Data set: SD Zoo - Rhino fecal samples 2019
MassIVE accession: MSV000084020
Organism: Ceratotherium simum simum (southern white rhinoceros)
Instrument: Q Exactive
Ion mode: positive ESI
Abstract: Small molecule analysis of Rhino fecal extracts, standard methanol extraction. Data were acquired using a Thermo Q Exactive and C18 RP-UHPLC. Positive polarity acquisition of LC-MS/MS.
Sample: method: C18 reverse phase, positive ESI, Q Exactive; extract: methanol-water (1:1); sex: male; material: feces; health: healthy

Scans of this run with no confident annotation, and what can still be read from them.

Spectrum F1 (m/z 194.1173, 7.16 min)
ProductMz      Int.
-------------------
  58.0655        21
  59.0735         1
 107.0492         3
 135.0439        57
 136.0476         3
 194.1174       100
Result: Tentatively (4-carboxyphenyl)methyl-trimethylazanium, C[N+](C)(C)Cc1ccc(C(=O)O)cc1 (C11H16NO2, [M]+).
Assigned peaks: 194.1174 C11H16NO2+ (precursor); 135.0439 C8H7O2+ (loss of C3H9N); 107.0492 C7H7O+ (loss of C4H9NO); 58.0655 C3H8N+
Candidates for C11H16NO2 [M]+, with the chance of each: (4-carboxyphenyl)methyl-trimethylazanium, C[N+](C)(C)Cc1ccc(C(=O)O)cc1 (0.58); (3-carboxyphenyl)methyl-trimethylazanium, C[N+](C)(C)Cc1cccc(C(=O)O)c1 (0.06); not listed (0.36)

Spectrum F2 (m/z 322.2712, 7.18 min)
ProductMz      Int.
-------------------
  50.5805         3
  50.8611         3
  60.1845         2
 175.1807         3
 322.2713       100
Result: Composition C18H37NNaO2+; not identified further. Another ion of the same compound would help confirm this.

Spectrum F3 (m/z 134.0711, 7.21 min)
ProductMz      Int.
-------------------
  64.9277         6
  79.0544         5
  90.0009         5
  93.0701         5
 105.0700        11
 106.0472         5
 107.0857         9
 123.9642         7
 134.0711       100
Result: Best ion formula, uncertain: C7H8N3+. This scan alone may not settle the call.

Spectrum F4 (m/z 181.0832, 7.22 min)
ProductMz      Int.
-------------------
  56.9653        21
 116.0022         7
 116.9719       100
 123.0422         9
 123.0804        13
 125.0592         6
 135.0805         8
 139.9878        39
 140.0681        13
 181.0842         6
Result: Fragments with one fitting formula: 125.0592 C7H9O2+. Formula: undetermined. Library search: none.

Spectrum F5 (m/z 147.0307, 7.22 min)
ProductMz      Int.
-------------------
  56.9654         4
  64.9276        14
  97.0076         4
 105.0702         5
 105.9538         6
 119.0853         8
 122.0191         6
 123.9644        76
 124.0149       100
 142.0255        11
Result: Formula: undetermined. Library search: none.

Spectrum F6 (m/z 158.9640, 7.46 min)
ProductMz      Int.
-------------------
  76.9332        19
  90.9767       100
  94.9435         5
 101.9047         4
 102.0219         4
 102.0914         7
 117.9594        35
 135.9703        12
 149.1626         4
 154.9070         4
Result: Reads as inorganic or metal-containing ion.

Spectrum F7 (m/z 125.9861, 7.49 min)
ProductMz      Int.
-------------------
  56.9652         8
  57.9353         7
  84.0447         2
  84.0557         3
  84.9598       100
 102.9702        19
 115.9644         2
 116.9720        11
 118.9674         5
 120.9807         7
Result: Reads as inorganic or metal-containing ion.

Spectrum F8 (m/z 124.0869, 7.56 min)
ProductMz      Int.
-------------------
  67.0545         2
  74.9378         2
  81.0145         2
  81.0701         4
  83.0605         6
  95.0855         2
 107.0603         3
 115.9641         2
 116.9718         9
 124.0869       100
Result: Composition C6H10N3+; not identified further.

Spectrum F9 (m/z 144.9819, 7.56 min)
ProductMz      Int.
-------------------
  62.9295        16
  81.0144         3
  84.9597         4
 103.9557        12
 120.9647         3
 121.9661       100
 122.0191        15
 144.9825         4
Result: Reads as inorganic or metal-containing ion.

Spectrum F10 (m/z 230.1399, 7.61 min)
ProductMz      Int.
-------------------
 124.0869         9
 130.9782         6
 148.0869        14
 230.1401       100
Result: Best ion formula, uncertain: C12H16N5+.
Assigned peaks: 230.1401 C12H16N5+ (precursor); 148.0869 C8H10N3+ (loss of C4H6N2); 124.0869 C6H10N3+

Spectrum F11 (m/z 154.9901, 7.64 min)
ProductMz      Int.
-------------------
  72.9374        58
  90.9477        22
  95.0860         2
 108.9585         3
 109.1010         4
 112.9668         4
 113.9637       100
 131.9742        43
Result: Reads as inorganic or metal-containing ion.

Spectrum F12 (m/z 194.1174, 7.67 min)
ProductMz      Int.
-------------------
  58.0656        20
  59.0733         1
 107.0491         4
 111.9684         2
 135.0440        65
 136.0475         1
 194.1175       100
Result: Tentatively (4-carboxyphenyl)methyl-trimethylazanium, C[N+](C)(C)Cc1ccc(C(=O)O)cc1 (C11H16NO2, [M]+).
Assigned peaks: 194.1175 C11H16NO2+ (precursor); 135.0440 C8H7O2+ (loss of C3H9N); 107.0491 C7H7O+ (loss of C4H9NO); 58.0656 C3H8N+
Candidates for C11H16NO2 [M]+, with the chance of each: (4-carboxyphenyl)methyl-trimethylazanium, C[N+](C)(C)Cc1ccc(C(=O)O)cc1 (0.58); (3-carboxyphenyl)methyl-trimethylazanium, C[N+](C)(C)Cc1cccc(C(=O)O)c1 (0.06); not listed (0.36)

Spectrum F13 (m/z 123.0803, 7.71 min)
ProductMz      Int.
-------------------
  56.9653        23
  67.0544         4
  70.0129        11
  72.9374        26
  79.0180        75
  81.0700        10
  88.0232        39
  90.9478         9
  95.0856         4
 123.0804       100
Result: Likely formula C8H10O ([M+H]+, ion C8H11O+).

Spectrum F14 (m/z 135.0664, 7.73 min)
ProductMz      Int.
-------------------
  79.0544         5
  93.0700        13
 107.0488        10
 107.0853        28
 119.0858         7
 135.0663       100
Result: Best ion formula, uncertain: C6H7N4+. This scan alone may not settle the call.

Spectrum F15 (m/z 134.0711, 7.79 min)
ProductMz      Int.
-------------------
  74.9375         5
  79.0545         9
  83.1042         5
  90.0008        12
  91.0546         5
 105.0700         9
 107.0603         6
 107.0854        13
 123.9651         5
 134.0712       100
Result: Best ion formula, uncertain: C7H8N3+. This scan alone may not settle the call.

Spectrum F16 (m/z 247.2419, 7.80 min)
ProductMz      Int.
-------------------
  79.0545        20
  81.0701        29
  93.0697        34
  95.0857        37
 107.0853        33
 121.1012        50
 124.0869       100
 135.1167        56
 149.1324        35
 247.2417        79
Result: Composition C18H31+; not identified further.
Assigned peaks: 247.2417 C18H31+ (precursor); 149.1324 C11H17+ (loss of C7H14); 135.1167 C10H15+; 121.1012 C9H13+; 107.0853 C8H11+; 95.0857 C7H11+; 93.0697 C7H9+; 81.0701 C6H9+; 79.0545 C6H7+

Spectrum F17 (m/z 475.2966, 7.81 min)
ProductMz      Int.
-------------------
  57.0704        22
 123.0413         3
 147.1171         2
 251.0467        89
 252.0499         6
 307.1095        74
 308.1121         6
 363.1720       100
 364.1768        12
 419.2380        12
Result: Likely formula C28H43O4P ([M+H]+, ion C28H44O4P+). Class: Organic phosphoric acids and derivatives.
Assigned peaks: 363.1720 C20H28O4P+; 307.1095 C16H20O4P+; 251.0467 C12H12O4P+; 57.0704 C4H9+
Candidates for C28H43O4P [M+H]+, with the chance of each: bis(2,4-ditert-butylphenyl) hydrogen phosphate, CC(C)(C)c1ccc(OP(=O)(O)Oc2ccc(C(C)(C)C)cc2C(C)(C)C)c(C(C)(C)C)c1 (0.30); bis(2,6-ditert-butylphenyl) hydrogen phosphate, CC(C)(C)c1cccc(C(C)(C)C)c1OP(=O)(O)Oc1c(C(C)(C)C)cccc1C(C)(C)C (0.07); CC(C)(C)CC(C)(C)c1ccc(OP(=O)(O)Oc2ccc(C(C)(C)CC(C)(C)C)cc2)cc1 (0.04); bis(3,5-ditert-butylphenyl) hydrogen phosphate, CC(C)(C)c1cc(OP(=O)(O)Oc2cc(C(C)(C)C)cc(C(C)(C)C)c2)cc(C(C)(C)C)c1 (0.03); not listed (0.56)

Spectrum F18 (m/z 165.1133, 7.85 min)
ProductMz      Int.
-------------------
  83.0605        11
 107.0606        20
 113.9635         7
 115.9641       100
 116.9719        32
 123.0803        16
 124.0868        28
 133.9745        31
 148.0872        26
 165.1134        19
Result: Best ion formula, uncertain: C8H13N4+. Some main peaks are unassigned, so the spectrum may be mixed.

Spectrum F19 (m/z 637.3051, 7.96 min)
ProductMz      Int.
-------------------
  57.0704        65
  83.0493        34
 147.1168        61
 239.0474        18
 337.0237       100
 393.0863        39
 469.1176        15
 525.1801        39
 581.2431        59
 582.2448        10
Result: Best ion formula, uncertain: C33H51O8P2+.
Assigned peaks: 581.2431 C29H43O8P2+ (loss of C4H8); 525.1801 C25H35O8P2+; 469.1176 C21H27O8P2+; 393.0863 C15H23O8P2+; 337.0237 C11H15O8P2+; 239.0474 C11H12O4P+; 147.1168 C11H15+; 83.0493 C5H7O+; 57.0704 C4H9+
Candidates for C33H50O8P2 [M+H]+, with the chance of each: CC(C)(C)c1ccc(OP2(=O)OCC3(CO2)COP(=O)(Oc2ccc(C(C)(C)C)cc2C(C)(C)C)OC3)c(C(C)(C)C)c1 (0.49); not listed (0.51)

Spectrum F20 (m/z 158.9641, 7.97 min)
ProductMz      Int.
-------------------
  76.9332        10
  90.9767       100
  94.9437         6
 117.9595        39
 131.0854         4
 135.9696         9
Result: Reads as inorganic or metal-containing ion.

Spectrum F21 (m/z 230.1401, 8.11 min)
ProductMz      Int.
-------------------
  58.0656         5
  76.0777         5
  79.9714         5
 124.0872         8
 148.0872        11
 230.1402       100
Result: Best ion formula, uncertain: C12H16N5+.
Assigned peaks: 230.1402 C12H16N5+ (precursor); 148.0872 C8H10N3+ (loss of C4H6N2); 124.0872 C6H10N3+; 58.0656 C3H8N+

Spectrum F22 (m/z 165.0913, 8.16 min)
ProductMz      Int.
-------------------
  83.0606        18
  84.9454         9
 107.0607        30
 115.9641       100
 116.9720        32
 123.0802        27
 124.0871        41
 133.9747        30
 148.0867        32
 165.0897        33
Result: Likely formula C10H12O2 ([M+H]+, ion C10H13O2+). Some main peaks are unassigned, so the spectrum may be mixed.

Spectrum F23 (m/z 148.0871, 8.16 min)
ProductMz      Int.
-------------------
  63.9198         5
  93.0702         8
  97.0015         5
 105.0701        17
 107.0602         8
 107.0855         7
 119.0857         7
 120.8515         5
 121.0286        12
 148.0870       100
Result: Best ion formula, uncertain: C8H10N3+.

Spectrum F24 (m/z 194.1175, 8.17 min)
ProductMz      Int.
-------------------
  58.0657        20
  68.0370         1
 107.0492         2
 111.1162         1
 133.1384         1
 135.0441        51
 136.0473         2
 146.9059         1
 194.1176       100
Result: Tentatively (4-carboxyphenyl)methyl-trimethylazanium, C[N+](C)(C)Cc1ccc(C(=O)O)cc1 (C11H16NO2, [M]+).
Assigned peaks: 194.1176 C11H16NO2+ (precursor); 135.0441 C8H7O2+ (loss of C3H9N); 107.0492 C7H7O+ (loss of C4H9NO); 58.0657 C3H8N+
Candidates for C11H16NO2 [M]+, with the chance of each: (4-carboxyphenyl)methyl-trimethylazanium, C[N+](C)(C)Cc1ccc(C(=O)O)cc1 (0.58); (3-carboxyphenyl)methyl-trimethylazanium, C[N+](C)(C)Cc1cccc(C(=O)O)c1 (0.06); not listed (0.36)

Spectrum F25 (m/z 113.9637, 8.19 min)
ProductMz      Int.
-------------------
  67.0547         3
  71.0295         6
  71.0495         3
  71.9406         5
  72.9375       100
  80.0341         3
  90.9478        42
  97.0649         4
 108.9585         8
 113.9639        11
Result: Likely iron adduct ion: FeC2H4NO+.

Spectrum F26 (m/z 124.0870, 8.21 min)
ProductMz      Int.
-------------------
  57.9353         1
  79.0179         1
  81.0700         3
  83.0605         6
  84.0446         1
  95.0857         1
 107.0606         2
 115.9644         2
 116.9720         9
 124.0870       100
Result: Composition C6H10N3+; not identified further.

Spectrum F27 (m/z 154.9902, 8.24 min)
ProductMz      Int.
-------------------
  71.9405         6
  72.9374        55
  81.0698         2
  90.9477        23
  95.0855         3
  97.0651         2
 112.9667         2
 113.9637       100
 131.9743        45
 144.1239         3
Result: Reads as inorganic or metal-containing ion.

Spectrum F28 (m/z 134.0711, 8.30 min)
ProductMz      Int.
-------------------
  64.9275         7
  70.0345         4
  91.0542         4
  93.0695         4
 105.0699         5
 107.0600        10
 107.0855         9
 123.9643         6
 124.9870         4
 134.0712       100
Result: Composition C7H8N3+; not identified further. This scan alone may not settle the call.

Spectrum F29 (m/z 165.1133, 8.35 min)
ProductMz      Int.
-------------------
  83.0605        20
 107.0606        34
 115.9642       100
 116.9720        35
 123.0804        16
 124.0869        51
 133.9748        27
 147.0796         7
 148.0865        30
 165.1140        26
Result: Best ion formula, uncertain: C8H13N4+.

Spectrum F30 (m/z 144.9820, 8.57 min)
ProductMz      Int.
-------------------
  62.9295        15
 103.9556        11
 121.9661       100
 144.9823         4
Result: Reads as inorganic or metal-containing ion.

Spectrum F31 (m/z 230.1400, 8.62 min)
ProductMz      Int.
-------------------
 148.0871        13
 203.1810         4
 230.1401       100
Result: Likely formula C12H15N5 ([M+H]+, ion C12H16N5+). This scan alone may not settle the call.
Assigned peaks: 230.1401 C12H16N5+ (precursor); 148.0871 C8H10N3+ (loss of C4H6N2)

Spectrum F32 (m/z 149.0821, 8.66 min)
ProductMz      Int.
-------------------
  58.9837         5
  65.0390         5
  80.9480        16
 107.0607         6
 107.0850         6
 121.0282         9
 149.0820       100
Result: Best ion formula, uncertain: C7H9N4+. This scan alone may not settle the call.

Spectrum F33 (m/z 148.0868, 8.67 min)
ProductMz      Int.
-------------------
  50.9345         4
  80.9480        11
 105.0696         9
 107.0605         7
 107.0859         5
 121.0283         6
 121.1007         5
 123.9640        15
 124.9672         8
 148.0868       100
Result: Best ion formula, uncertain: C8H10N3+. This scan alone may not settle the call.

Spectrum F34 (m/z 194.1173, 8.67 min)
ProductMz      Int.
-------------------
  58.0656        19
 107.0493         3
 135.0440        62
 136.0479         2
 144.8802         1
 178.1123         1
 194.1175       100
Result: Tentatively (4-carboxyphenyl)methyl-trimethylazanium, C[N+](C)(C)Cc1ccc(C(=O)O)cc1 (C11H16NO2, [M]+).
Assigned peaks: 194.1175 C11H16NO2+ (precursor); 135.0440 C8H7O2+ (loss of C3H9N); 107.0493 C7H7O+ (loss of C4H9NO); 58.0656 C3H8N+
Candidates for C11H16NO2 [M]+, with the chance of each: (4-carboxyphenyl)methyl-trimethylazanium, C[N+](C)(C)Cc1ccc(C(=O)O)cc1 (0.58); (3-carboxyphenyl)methyl-trimethylazanium, C[N+](C)(C)Cc1cccc(C(=O)O)c1 (0.06); not listed (0.36)
